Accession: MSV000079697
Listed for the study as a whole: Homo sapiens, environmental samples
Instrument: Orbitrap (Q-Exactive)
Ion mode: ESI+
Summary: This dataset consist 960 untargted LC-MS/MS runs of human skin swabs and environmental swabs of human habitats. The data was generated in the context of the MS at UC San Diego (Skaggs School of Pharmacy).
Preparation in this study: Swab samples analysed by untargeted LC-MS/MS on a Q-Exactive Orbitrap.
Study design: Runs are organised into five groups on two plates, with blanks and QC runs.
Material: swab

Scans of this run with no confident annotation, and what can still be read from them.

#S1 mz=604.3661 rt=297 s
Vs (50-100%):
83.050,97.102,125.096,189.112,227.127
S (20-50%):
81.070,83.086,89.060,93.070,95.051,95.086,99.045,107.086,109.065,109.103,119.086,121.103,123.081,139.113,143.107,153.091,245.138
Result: Tentative composition C30H54NO11+. This scan alone may not settle the call. Estimated probability 0.73.
Peak assignments: 81.070 C6H9+; 83.050 C5H7O+; 83.086 C6H11+; 89.060 C4H9O2+; 93.070 C7H9+; 95.086 C7H11+; 97.102 C7H13+; 99.045 C5H7O2+; 107.086 C8H11+; 109.065 C7H9O+; 119.086 C9H11+; 123.081 C8H11O+; 125.096 C8H13O+; 143.107 C8H15O2+; 153.091 C9H13O2+; 189.112 C9H17O4+; 227.127 C12H19O4+; 245.138 C12H21O5+

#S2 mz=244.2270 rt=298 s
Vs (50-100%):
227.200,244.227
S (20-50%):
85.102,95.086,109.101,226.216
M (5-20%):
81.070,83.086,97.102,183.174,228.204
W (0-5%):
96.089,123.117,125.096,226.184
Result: [M+H]+ of C14H29NO2; a weak lead is N-lauroylethanolamine, CCCCCCCCCCCC(=O)NCCO or something close to it. Likely class: Organonitrogen compounds. Estimated probability 0.52.
Candidates for C14H29NO2 [M+H]+, with the chance of each: N-lauroylethanolamine, CCCCCCCCCCCC(=O)NCCO: 0.52; N-(3-hydroxypropyl)undecanamide, CCCCCCCCCCC(=O)NCCCO: 0.11; 2-aminoethyl dodecanoate, CCCCCCCCCCCC(=O)OCCN: 0.05; none of these: 0.32
Peak assignments: 81.070 C6H9+ (C8H21NO2 lost); 83.086 C6H11+ (C8H19NO2 lost); 85.102 C6H13+ (C8H17NO2 lost); 95.086 C7H11+ (C7H19NO2 lost); 97.102 C7H13+ (C7H17NO2 lost); 109.101 C8H13+ (C6H17NO2 lost); 123.117 C9H15+ (C5H15NO2 lost); 183.174 C12H23O+ (C2H7NO lost); 226.216 C14H28NO+ (H2O lost); 227.200 C14H27O2+ (NH3 lost); 244.227 C14H30NO2+ (precursor)

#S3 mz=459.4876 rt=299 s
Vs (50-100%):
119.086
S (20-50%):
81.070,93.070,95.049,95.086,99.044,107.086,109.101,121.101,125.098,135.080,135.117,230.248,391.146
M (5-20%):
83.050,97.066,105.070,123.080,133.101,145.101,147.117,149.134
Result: Tentative composition C28H63N2O2+. This scan alone may not settle the call.

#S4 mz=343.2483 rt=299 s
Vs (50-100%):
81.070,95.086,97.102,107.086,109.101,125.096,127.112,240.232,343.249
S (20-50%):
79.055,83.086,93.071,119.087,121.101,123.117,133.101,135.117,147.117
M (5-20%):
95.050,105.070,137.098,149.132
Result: Tentative composition C19H35O5+.
Peak assignments: 79.055 C6H7+; 81.070 C6H9+; 83.086 C6H11+; 95.050 C6H7O+; 95.086 C7H11+; 97.102 C7H13+; 105.070 C8H9+; 107.086 C8H11+; 109.101 C8H13+; 121.101 C9H13+; 123.117 C9H15+; 125.096 C8H13O+; 127.112 C8H15O+; 133.101 C10H13+; 135.117 C10H15+; 147.117 C11H15+ (C8H20O5 lost); 149.132 C11H17+ (C8H18O5 lost); 343.249 C19H35O5+ (precursor)

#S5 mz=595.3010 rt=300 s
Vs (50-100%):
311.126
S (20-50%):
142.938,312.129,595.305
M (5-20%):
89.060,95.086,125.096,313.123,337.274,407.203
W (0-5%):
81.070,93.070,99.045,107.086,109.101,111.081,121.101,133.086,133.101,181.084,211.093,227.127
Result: Fragments with one fitting formula: 125.096 C8H13O+, 95.086 C7H11+, 89.060 C4H9O2+. Formula: undetermined. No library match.

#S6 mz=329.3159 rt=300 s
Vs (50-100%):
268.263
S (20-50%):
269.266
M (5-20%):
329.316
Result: [M+H]+ of C19H40N2O2; probably N,N-dimethyl-3-(tetradecanoylamino)propan-1-amine oxide, CCCCCCCCCCCCCC(=O)NCCC[N+](C)(C)[O-] or a near isomer. Likely class: Fatty Acyls. Estimated probability 0.72.
Candidates for C19H40N2O2 [M+H]+, with the chance of each: N,N-dimethyl-3-(tetradecanoylamino)propan-1-amine oxide, CCCCCCCCCCCCCC(=O)NCCC[N+](C)(C)[O-]: 0.72; none of these: 0.28
Peak assignments: 268.263 C17H34NO+ (C2H7NO lost); 329.316 C19H41N2O2+ (precursor)

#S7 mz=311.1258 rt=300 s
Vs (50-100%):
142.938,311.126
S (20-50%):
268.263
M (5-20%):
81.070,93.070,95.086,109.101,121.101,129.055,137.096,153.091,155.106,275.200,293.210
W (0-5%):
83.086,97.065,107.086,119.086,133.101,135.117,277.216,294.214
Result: Fragments with one fitting formula: 137.096 C9H13O+, 133.101 C10H13+, 129.055 C6H9O3+, 121.101 C9H13+, 109.101 C8H13+, 107.086 C8H11+, 95.086 C7H11+, 93.070 C7H9+, 81.070 C6H9+. Formula: undetermined. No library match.

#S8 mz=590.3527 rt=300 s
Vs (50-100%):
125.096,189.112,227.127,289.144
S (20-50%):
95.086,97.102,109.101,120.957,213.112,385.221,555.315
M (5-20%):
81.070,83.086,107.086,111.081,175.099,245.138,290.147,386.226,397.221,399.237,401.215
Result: Tentative composition C29H52NO11+.
Peak assignments: 81.070 C6H9+; 83.086 C6H11+; 95.086 C7H11+; 97.102 C7H13+; 107.086 C8H11+; 109.101 C8H13+; 111.081 C7H11O+; 125.096 C8H13O+; 175.099 C11H13NO+•; 189.112 C9H17O4+; 213.112 C11H17O4+; 227.127 C12H19O4+; 245.138 C12H21O5+; 289.144 C17H21O4+; 385.221 C20H33O7+; 397.221 C21H33O7+ (C8H19NO4 lost); 399.237 C21H35O7+ (C8H17NO4 lost); 555.315 C29H47O10+ (H2O + NH3 lost)

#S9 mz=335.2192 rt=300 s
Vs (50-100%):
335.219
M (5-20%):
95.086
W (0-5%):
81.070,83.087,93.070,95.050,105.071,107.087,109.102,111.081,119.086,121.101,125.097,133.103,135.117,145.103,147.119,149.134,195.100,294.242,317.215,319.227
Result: Ion formula C18H32NaO4+; adduct and structure open. This scan alone may not settle the call.

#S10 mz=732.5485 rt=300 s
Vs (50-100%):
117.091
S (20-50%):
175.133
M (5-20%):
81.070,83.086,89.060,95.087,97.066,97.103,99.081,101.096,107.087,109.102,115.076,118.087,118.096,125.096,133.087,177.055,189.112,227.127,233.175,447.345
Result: [M+NH4]+ of C36H74O13; best candidate, uncertain: PPG (12), CC(O)COC(C)COC(C)COC(C)COC(C)COC(C)COC(C)COC(C)COC(C)COC(C)COC(C)COC(C)CO. Estimated probability 0.69.
Candidates for C36H74O13 [M+NH4]+, with the chance of each: PPG (12), CC(O)COC(C)COC(C)COC(C)COC(C)COC(C)COC(C)COC(C)COC(C)COC(C)COC(C)COC(C)CO: 0.69; OCCCOCCCOCCCOCCCOCCCOCCCOCCCOCCCOCCCOCCCOCCCOCCCO: 0.05; none of these: 0.26
Peak assignments: 81.070 C6H9+; 83.086 C6H11+; 89.060 C4H9O2+; 99.081 C6H11O+; 101.096 C6H13O+; 109.102 C8H13+; 115.076 C6H11O2+; 117.091 C6H13O2+; 125.096 C8H13O+; 175.133 C9H19O3+; 177.055 C10H9O3+; 189.112 C9H17O4+; 227.127 C12H19O4+; 233.175 C12H25O4+

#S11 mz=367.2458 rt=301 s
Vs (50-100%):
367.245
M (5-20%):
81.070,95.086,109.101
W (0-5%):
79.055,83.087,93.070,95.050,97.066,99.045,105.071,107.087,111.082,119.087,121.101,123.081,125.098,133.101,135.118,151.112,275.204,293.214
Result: Fragments with one fitting formula: 133.101 C10H13+, 123.081 C8H11O+, 121.101 C9H13+, 109.101 C8H13+, 99.045 C5H7O2+, 95.086 C7H11+, 93.070 C7H9+, 81.070 C6H9+, 79.055 C6H7+. Formula: undetermined. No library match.

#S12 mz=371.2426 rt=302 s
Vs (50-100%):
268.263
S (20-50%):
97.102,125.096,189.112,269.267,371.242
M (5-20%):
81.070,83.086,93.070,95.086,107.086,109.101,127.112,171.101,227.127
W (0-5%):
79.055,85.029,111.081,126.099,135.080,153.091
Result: C20H35O6+; most likely C20H34O6 as [M+H]+. No structure assigned. Estimated probability 0.81.
Peak assignments: 79.055 C6H7+; 81.070 C6H9+; 83.086 C6H11+; 85.029 C4H5O2+; 93.070 C7H9+; 95.086 C7H11+; 97.102 C7H13+; 107.086 C8H11+; 109.101 C8H13+; 125.096 C8H13O+; 127.112 C8H15O+; 135.080 C9H11O+; 171.101 C9H15O3+; 189.112 C9H17O4+ (C11H18O2 lost); 227.127 C12H19O4+ (C8H16O2 lost); 371.242 C20H35O6+ (precursor)

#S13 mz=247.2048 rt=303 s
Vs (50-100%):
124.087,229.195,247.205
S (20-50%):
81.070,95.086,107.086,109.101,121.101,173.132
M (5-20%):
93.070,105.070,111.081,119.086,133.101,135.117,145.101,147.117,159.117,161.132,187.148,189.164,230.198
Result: Ion formula C17H27O+; adduct and structure open. Estimated probability 1.00.
Peak assignments: 81.070 C6H9+ (C11H18O lost); 93.070 C7H9+ (C10H18O lost); 95.086 C7H11+ (C10H16O lost); 105.070 C8H9+ (C9H18O lost); 107.086 C8H11+ (C9H16O lost); 109.101 C8H13+ (C9H14O lost); 111.081 C7H11O+ (C10H16 lost); 119.086 C9H11+ (C8H16O lost); 121.101 C9H13+ (C8H14O lost); 133.101 C10H13+ (C7H14O lost); 135.117 C10H15+ (C7H12O lost); 145.101 C11H13+ (C6H14O lost); 147.117 C11H15+ (C6H12O lost); 159.117 C12H15+ (C5H12O lost); 161.132 C12H17+ (C5H10O lost); 173.132 C13H17+ (C4H10O lost); 187.148 C14H19+ (C3H8O lost); 189.164 C14H21+ (C3H6O lost); 229.195 C17H25+ (H2O lost); 247.205 C17H27O+ (precursor)

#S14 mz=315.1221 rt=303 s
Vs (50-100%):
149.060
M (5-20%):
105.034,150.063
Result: [M+H]+ of C18H18O5; probably Diethylene glycol dibenzoate, O=C(OCCOCCOC(=O)c1ccccc1)c1ccccc1 or a near isomer. Estimated probability 0.89.
Candidates for C18H18O5 [M+H]+, with the chance of each: Diethylene glycol dibenzoate, O=C(OCCOCCOC(=O)c1ccccc1)c1ccccc1: 0.42; none of these: 0.58
Peak assignments: 105.034 C7H5O+; 149.060 C9H9O2+ (C9H10O3 lost)

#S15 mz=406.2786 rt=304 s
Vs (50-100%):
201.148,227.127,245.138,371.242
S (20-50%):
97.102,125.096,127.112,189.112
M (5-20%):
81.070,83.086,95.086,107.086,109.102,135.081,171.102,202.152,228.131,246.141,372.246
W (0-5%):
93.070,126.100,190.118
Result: Tentative composition C20H40NO7+.
Peak assignments: 81.070 C6H9+; 83.086 C6H11+; 93.070 C7H9+; 95.086 C7H11+; 97.102 C7H13+; 107.086 C8H11+; 109.102 C8H13+; 125.096 C8H13O+; 127.112 C8H15O+; 135.081 C9H11O+; 171.102 C9H15O3+; 189.112 C9H17O4+; 201.148 C11H21O3+; 245.138 C12H21O5+ (C8H19NO2 lost); 371.242 C20H35O6+ (H2O + NH3 lost)

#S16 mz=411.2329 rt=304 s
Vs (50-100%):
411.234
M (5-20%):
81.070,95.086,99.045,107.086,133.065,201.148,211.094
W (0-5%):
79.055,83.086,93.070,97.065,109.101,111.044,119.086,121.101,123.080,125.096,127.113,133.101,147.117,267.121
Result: Tentative composition C20H36NaO7+.
Peak assignments: 79.055 C6H7+; 81.070 C6H9+; 83.086 C6H11+; 93.070 C7H9+; 95.086 C7H11+; 97.065 C6H9O+; 99.045 C5H7O2+; 107.086 C8H11+; 109.101 C8H13+; 111.044 C6H7O2+; 119.086 C9H11+; 121.101 C9H13+; 123.080 C8H11O+; 125.096 C8H13O+; 133.065 C9H9O+; 133.101 C10H13+; 147.117 C11H15+; 201.148 C11H21O3+; 211.094 C9H16NaO4+; 267.121 C12H20NaO5+ (C8H16O2 lost); 411.234 C20H36NaO7+ (precursor)

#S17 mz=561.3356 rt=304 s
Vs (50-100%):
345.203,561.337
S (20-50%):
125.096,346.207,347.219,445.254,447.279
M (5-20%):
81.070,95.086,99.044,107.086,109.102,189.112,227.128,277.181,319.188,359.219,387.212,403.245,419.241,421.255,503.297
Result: Fragments with one fitting formula: 125.096 C8H13O+, 109.102 C8H13+, 107.086 C8H11+, 99.044 C5H7O2+, 95.086 C7H11+, 81.070 C6H9+. Formula: undetermined. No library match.

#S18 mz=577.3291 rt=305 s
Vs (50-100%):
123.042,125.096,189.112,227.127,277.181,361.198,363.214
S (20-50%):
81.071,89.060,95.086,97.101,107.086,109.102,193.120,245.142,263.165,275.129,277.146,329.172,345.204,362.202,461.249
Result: Fragments with one fitting formula: 125.096 C8H13O+, 109.102 C8H13+, 107.086 C8H11+, 97.101 C7H13+, 95.086 C7H11+, 89.060 C4H9O2+, 81.071 C6H9+. Formula: undetermined. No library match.

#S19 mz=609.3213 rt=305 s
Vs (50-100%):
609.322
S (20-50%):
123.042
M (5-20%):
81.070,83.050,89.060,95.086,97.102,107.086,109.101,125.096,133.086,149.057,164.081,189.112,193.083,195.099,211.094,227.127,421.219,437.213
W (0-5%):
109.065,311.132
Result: Tentative composition C30H50NaO11+.
Peak assignments: 81.070 C6H9+; 83.050 C5H7O+; 89.060 C4H9O2+; 95.086 C7H11+; 97.102 C7H13+; 107.086 C8H11+; 109.065 C7H9O+; 109.101 C8H13+; 123.042 C5H8NaO2+; 125.096 C8H13O+; 133.086 C6H13O3+; 149.057 C7H10NaO2+; 189.112 C9H17O4+; 193.083 C9H14NaO3+; 195.099 C9H16NaO3+; 211.094 C9H16NaO4+; 227.127 C12H19O4+; 421.219 C21H34NaO7+ (C9H16O4 lost); 609.322 C30H50NaO11+ (precursor)

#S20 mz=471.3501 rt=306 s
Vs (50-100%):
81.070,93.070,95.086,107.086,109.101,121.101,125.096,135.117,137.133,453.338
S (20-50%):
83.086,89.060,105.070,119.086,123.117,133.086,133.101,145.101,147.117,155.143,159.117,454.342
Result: Tentative composition C23H51O9+. This ion alone may not settle the call. Estimated probability 0.84.
Peak assignments: 81.070 C6H9+; 83.086 C6H11+; 89.060 C4H9O2+; 93.070 C7H9+; 95.086 C7H11+; 105.070 C8H9+; 107.086 C8H11+; 109.101 C8H13+; 119.086 C9H11+; 121.101 C9H13+; 123.117 C9H15+; 125.096 C8H13O+; 133.086 C6H13O3+; 133.101 C10H13+; 135.117 C10H15+; 137.133 C10H17+; 145.101 C11H13+; 147.117 C11H15+; 155.143 C10H19O+; 159.117 C12H15+

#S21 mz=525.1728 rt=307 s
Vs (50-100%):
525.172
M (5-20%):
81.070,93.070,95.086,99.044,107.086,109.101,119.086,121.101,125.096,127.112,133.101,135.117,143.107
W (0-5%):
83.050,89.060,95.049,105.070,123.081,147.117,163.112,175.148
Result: C26H30NaO10+; most likely C26H30O10 as [M+Na]+. No structure assigned. This ion alone may not settle the call. Estimated probability 0.77.
Peak assignments: 81.070 C6H9+; 83.050 C5H7O+; 89.060 C4H9O2+; 93.070 C7H9+; 95.049 C6H7O+; 95.086 C7H11+; 99.044 C5H7O2+; 105.070 C8H9+; 107.086 C8H11+; 109.101 C8H13+; 119.086 C9H11+; 121.101 C9H13+; 123.081 C8H11O+; 125.096 C8H13O+; 127.112 C8H15O+; 133.101 C10H13+; 135.117 C10H15+; 143.107 C8H15O2+; 147.117 C11H15+; 163.112 C11H15O+; 175.148 C13H19+; 525.172 C26H30NaO10+ (precursor)

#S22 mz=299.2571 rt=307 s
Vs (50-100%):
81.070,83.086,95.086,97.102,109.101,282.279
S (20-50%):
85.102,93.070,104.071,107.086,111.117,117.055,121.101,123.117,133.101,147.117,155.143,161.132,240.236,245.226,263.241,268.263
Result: C18H35O3+; most likely C18H34O3 as [M+H]+. No structure assigned. Likely class: Fatty Acyls. Estimated probability 0.79.
Candidates for C18H34O3 [M+H]+, with the chance of each: 9-Oxooctadecanoic acid, CCCCCCCCCC(=O)CCCCCCCC(=O)O: 0.46; 10-Oxooctadecanoic acid, CCCCCCCCC(=O)CCCCCCCCC(=O)O: 0.05; FA 18:1+1O, CCCCCCCCC1OC1CCCCCCCC(=O)O: 0.04; none of these: 0.45
Peak assignments: 81.070 C6H9+; 83.086 C6H11+; 85.102 C6H13+; 93.070 C7H9+; 95.086 C7H11+; 97.102 C7H13+; 107.086 C8H11+ (C10H24O3 lost); 109.101 C8H13+ (C10H22O3 lost); 111.117 C8H15+ (C10H20O3 lost); 117.055 C5H9O3+ (C13H26 lost); 121.101 C9H13+ (C9H22O3 lost); 123.117 C9H15+ (C9H20O3 lost); 133.101 C10H13+ (C8H22O3 lost); 147.117 C11H15+ (C7H20O3 lost); 155.143 C10H19O+ (C8H16O2 lost); 161.132 C12H17+ (C6H18O3 lost); 245.226 C18H29+ (3 H2O lost)
